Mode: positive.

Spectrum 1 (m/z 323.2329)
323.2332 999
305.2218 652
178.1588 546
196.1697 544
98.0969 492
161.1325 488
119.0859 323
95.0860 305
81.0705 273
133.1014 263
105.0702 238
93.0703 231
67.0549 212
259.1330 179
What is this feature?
Ion formula probably C18H31N2O3+. (p = 0.67). Eluted at 4.7 min.
Annotated peaks: 67.0549 = C5H7+; 81.0705 = C6H9+; 93.0703 = C7H9+; 95.0860 = C7H11+; 98.0969 = C6H12N+; 105.0702 = C8H9+; 119.0859 = C9H11+; 133.1014 = C10H13+; 161.1325 = C12H17+; 178.1588 = C12H20N+; 196.1697 = C12H22NO+; 323.2332 = C18H31N2O3+ (precursor)

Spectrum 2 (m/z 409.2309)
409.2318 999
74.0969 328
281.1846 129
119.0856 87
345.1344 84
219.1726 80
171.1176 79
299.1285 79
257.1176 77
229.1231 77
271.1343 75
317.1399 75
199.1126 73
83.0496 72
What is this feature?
Ion C19H34N2NaO6+, likely [M+Na]+ of C19H34N2O6; structure open. Another ion of the same compound would help confirm this. (p = 0.89). Eluted at 4.7 min.
Annotated peaks: 74.0969 = C4H12N+; 83.0496 = C5H7O+; 119.0856 = C9H11+; 171.1176 = C13H15+; 199.1126 = C14H15O+; 219.1726 = C13H24NaO+; 257.1176 = C16H17O3+; 271.1343 = C17H19O3+; 281.1846 = C13H26N2NaO3+; 409.2318 = C19H34N2NaO6+ (precursor)

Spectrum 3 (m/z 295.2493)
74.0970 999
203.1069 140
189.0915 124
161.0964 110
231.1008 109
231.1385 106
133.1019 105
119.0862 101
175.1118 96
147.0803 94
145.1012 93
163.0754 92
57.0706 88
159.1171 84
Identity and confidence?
Low-mass fragments fit 74.0970 C4H12N+, 57.0706 C4H9+. Formula candidates: C16H31N4O+ (score 0.21, explains 50%). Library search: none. Eluted at 4.7 min.

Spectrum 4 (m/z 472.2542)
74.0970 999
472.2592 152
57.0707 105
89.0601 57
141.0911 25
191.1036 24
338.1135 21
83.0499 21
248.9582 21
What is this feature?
Low-mass fragments fit 89.0601 C4H9O2+, 74.0970 C4H12N+. No confident formula. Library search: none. Eluted at 4.8 min.

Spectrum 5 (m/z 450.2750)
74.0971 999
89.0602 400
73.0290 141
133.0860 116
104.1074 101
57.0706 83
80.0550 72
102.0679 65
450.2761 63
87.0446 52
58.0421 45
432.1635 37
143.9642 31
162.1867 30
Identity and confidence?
Low-mass fragments fit 133.0860 C6H13O3+, 104.1074 C5H14NO+, 89.0602 C4H9O2+, 87.0446 C4H7O2+, 74.0971 C4H12N+, 73.0290 C3H5O2+, 57.0706 C4H9+. Possible markers: 89.0602 (polyethylene glycol unit). No confident formula. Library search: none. Eluted at 4.8 min.

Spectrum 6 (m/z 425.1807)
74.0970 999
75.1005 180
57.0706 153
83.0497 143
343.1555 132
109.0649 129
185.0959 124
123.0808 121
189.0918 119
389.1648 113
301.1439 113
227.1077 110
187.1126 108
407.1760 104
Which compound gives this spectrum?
Ion formula probably C21H29O9+. (p = 0.81). Eluted at 4.8 min.
Annotated peaks: 57.0706 = C4H9+; 83.0497 = C5H7O+; 109.0649 = C7H9O+; 123.0808 = C8H11O+; 185.0959 = C13H13O+; 187.1126 = C13H15O+; 189.0918 = C12H13O2+; 227.1077 = C15H15O2+; 301.1439 = C18H21O4+; 343.1555 = C20H23O5+

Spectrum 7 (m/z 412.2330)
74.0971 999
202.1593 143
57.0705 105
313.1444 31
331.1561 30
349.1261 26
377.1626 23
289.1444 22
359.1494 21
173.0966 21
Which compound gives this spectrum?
Formula candidates: C21H34NO7+ (score 0.75, explains 63%). If C21H34NO7+: fragments: 202.1593 C14H20N+, 57.0705 C4H9+. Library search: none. Eluted at 4.8 min.

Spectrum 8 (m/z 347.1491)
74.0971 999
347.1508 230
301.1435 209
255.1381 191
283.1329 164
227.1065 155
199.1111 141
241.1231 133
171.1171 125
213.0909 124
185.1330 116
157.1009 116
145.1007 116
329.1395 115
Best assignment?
Ion C19H23O6+, likely [M+H]+ of C19H22O6; structure open. (p = 0.93). Eluted at 4.8 min.
Annotated peaks: 145.1007 = C11H13+; 157.1009 = C12H13+; 171.1171 = C13H15+; 185.1330 = C14H17+; 213.0909 = C14H13O2+; 227.1065 = C15H15O2+; 241.1231 = C16H17O2+; 255.1381 = C17H19O2+; 283.1329 = C18H19O3+; 301.1435 = C18H21O4+; 329.1395 = C19H21O5+; 347.1508 = C19H23O6+ (precursor)

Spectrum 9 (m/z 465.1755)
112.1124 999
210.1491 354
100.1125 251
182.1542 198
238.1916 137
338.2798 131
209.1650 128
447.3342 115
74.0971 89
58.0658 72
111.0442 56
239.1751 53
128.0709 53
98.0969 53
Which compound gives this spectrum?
Ion formula probably C23H29O10+. This scan alone may not settle the call. Much of the strong signal is not assigned to this ion. Eluted at 4.9 min.

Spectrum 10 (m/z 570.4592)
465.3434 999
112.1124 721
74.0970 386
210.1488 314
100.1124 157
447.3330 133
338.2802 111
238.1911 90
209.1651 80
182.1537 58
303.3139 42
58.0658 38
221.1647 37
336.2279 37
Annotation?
Low-mass fragments fit 112.1124 C7H14N+, 100.1124 C6H14N+, 74.0970 C4H12N+. No confident formula. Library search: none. Eluted at 4.9 min.

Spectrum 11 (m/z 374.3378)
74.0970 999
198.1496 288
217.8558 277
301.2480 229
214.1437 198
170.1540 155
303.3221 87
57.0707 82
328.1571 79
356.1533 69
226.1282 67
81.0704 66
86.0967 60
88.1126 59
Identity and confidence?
Low-mass fragments fit 88.1126 C5H14N+, 86.0967 C5H12N+, 81.0704 C6H9+, 74.0970 C4H12N+. No confident formula. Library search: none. Eluted at 4.9 min.

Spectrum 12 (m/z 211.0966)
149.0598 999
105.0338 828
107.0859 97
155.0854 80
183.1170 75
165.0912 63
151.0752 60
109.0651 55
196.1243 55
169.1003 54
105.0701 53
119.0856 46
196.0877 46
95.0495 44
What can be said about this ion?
Tentatively 2-(2-Hydroxyethoxy)ethyl benzoate, O=C(OCCOCCO)c1ccccc1 (C11H14O4, [M+H]+). Class: Benzene and substituted derivatives. (p = 0.53). Eluted at 4.9 min.
Annotated peaks: 95.0495 = C6H7O+; 105.0338 = C7H5O+; 105.0701 = C8H9+; 107.0859 = C8H11+; 109.0651 = C7H9O+; 119.0856 = C9H11+; 149.0598 = C9H9O2+; 151.0752 = C9H11O2+; 165.0912 = C10H13O2+
Structure candidates for C11H14O4 [M+H]+, most likely first: 2-(2-Hydroxyethoxy)ethyl benzoate, O=C(OCCOCCO)c1ccccc1 (53%); none of these (47%)

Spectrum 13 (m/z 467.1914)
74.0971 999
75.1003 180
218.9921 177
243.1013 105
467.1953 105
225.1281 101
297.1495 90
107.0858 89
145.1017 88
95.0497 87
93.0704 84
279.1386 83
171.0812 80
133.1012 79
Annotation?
Low-mass fragments fit 145.1017 C11H13+, 133.1012 C10H13+, 107.0858 C8H11+, 95.0497 C6H7O+, 93.0704 C7H9+, 74.0971 C4H12N+. No confident formula. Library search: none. Eluted at 5.0 min.

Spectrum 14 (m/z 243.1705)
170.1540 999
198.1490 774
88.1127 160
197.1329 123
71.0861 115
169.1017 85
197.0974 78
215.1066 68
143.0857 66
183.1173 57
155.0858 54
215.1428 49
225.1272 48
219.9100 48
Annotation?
Ion formula probably C12H23N2O3+. (p = 0.52). Eluted at 5.1 min.
Annotated peaks: 71.0861 = C5H11+; 88.1127 = C5H14N+; 143.0857 = C11H11+; 170.1540 = C10H20NO+; 198.1490 = C11H20NO2+

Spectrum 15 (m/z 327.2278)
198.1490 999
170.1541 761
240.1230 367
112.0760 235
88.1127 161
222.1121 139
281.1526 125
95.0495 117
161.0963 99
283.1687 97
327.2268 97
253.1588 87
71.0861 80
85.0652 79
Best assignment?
Ion C17H31N2O4+, likely [M+H]+ of C17H30N2O4; structure open. (p = 0.83). Eluted at 5.1 min.
Annotated peaks: 71.0861 = C5H11+; 85.0652 = C5H9O+; 88.1127 = C5H14N+; 95.0495 = C6H7O+; 112.0760 = C6H10NO+; 161.0963 = C11H13O+; 170.1541 = C10H20NO+; 198.1490 = C11H20NO2+; 240.1230 = C12H18NO4+; 327.2268 = C17H31N2O4+ (precursor)

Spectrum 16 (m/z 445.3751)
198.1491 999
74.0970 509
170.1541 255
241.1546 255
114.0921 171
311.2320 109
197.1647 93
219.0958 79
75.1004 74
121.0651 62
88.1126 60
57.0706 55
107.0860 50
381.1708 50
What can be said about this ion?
Low-mass fragments fit 170.1541 C10H20NO+, 121.0651 C8H9O+, 114.0921 C6H12NO+, 107.0860 C8H11+, 88.1126 C5H14N+, 74.0970 C4H12N+. No confident formula. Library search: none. Eluted at 5.2 min.

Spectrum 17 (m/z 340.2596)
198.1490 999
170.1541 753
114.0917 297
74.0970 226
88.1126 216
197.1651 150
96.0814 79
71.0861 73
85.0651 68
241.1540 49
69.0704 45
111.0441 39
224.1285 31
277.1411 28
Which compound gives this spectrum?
Ion formula probably C18H34N3O3+. (p = 0.78). Eluted at 5.2 min.
Annotated peaks: 69.0704 = C5H9+; 71.0861 = C5H11+; 74.0970 = C4H12N+; 85.0651 = C5H9O+; 88.1126 = C5H14N+; 96.0814 = C6H10N+; 114.0917 = C6H12NO+; 170.1541 = C10H20NO+; 197.1651 = C11H21N2O+; 198.1490 = C11H20NO2+

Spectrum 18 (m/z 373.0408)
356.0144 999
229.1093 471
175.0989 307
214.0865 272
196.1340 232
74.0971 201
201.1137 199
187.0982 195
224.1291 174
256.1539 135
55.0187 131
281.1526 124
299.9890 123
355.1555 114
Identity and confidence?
Neutral losses: NH3 to 356.0144. Low-mass fragments fit 74.0971 C4H12N+. No confident formula. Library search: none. Eluted at 5.6 min.

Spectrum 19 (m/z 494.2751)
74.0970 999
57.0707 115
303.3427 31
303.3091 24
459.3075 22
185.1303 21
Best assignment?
Low-mass fragments fit 74.0970 C4H12N+. Formula candidates: C26H40NO8+ (score 0.30, explains 51%). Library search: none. Eluted at 5.7 min.

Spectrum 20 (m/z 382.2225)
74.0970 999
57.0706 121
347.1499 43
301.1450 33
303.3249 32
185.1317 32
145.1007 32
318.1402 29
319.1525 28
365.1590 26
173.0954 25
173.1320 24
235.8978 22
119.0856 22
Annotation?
Ion formula C20H32NO6+; adduct and structure open. This scan alone may not settle the call. (p = 0.98). Eluted at 5.7 min.
Annotated peaks: 57.0706 = C4H9+; 74.0970 = C4H12N+

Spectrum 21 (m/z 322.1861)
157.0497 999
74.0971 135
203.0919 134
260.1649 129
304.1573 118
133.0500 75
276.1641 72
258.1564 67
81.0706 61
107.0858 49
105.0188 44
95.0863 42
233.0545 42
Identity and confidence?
Ion C14H28NO7+, likely [M+NH4]+ of C14H24O7; structure open. (p = 0.76). Eluted at 6.0 min.
Annotated peaks: 81.0706 = C6H9+; 95.0863 = C7H11+; 105.0188 = C3H5O4+; 107.0858 = C8H11+; 133.0500 = C5H9O4+; 157.0497 = C7H9O4+; 203.0919 = C9H15O5+
Structure candidates for C14H24O7 [M+NH4]+, most likely first: CCCCOC(=O)CC(O)(CC(=O)OCC)C(=O)OCC (8%); CCOC(=O)CC(O)(CC(=O)OC(C)(C)C)C(=O)OCC (in silico) (8%); triethyl 2-ethoxypropane-1,2,3-tricarboxylate, CCOC(=O)CC(CC(=O)OCC)(OCC)C(=O)OCC (3%); none of these (81%)

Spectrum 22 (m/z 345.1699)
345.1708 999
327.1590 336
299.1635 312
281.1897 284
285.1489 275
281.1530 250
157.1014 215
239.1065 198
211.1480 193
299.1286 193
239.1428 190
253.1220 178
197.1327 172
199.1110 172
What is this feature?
Ion formula C20H25O5+; adduct and structure open. (p = 1.00). Eluted at 6.0 min.
Annotated peaks: 157.1014 = C12H13+; 197.1327 = C15H17+; 211.1480 = C16H19+; 239.1065 = C16H15O2+; 285.1489 = C18H21O3+; 299.1286 = C18H19O4+; 345.1708 = C20H25O5+ (precursor)

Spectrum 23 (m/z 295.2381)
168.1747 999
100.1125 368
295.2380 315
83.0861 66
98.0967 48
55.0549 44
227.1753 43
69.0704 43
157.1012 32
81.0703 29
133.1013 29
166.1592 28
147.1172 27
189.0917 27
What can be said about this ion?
Ion C17H31N2O2+, likely [M+H]+ of C17H30N2O2; structure open. (p = 0.71). Eluted at 6.1 min.
Annotated peaks: 55.0549 = C4H7+; 69.0704 = C5H9+; 83.0861 = C6H11+; 98.0967 = C6H12N+; 100.1125 = C6H14N+; 168.1747 = C11H22N+; 227.1753 = C12H23N2O2+; 295.2380 = C17H31N2O2+ (precursor)

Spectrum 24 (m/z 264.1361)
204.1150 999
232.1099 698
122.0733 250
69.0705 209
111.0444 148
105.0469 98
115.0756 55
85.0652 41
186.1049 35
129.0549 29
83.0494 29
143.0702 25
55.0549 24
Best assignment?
Ion formula probably C12H23ClNO3+. (p = 0.60). Eluted at 6.3 min.
Annotated peaks: 69.0705 = C5H9+; 85.0652 = C5H9O+; 105.0469 = C5H10Cl+; 111.0444 = C6H7O2+; 115.0756 = C6H11O2+; 122.0733 = C5H13ClN+; 204.1150 = C10H19ClNO+; 232.1099 = C11H19ClNO2+

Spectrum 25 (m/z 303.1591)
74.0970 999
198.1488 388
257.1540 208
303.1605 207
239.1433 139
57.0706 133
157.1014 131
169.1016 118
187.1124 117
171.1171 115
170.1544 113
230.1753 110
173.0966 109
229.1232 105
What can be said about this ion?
Ion formula C18H23O4+; adduct and structure open. Eluted at 6.4 min.

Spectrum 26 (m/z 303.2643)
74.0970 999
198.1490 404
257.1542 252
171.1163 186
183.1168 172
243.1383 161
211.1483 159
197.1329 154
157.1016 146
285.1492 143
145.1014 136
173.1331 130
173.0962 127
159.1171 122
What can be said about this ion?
Ion formula probably C16H35N2O3+. Another ion of the same compound would help confirm this. Much of the strong signal is not assigned to this ion. Eluted at 6.4 min.

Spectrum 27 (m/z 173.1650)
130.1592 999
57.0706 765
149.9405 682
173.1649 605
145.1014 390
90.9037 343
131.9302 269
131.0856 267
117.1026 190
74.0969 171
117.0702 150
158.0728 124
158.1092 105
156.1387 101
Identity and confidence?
[M+H]+ of C9H20N2O; a weak lead is 1,1-dibutylurea, CCCCN(CCCC)C(N)=O or something close to it. Eluted at 6.4 min.

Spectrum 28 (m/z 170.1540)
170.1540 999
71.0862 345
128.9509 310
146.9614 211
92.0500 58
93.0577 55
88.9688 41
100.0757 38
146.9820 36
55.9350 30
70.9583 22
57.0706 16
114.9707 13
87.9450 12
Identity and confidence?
Ion formula C10H20NO+; adduct and structure open. May be an in-source fragment. Eluted at 6.4 min.

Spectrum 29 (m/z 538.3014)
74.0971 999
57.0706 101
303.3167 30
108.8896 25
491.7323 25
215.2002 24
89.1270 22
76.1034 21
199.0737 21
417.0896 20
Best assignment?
Low-mass fragments fit 74.0971 C4H12N+, 57.0706 C4H9+. No confident formula. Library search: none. Eluted at 6.5 min.

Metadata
Source given for the study: environmental samples
MS platform: Q Exactive HF
Study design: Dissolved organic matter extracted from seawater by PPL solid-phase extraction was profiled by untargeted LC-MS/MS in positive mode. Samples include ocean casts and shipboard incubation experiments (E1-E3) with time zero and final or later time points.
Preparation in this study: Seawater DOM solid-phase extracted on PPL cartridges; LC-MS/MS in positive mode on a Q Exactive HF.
Setting: incubation experiment E2
Method: LC-MS/MS positive mode, Q Exactive HF
Material: seawater dissolved organic matter
Extract: PPL solid-phase extraction
Title: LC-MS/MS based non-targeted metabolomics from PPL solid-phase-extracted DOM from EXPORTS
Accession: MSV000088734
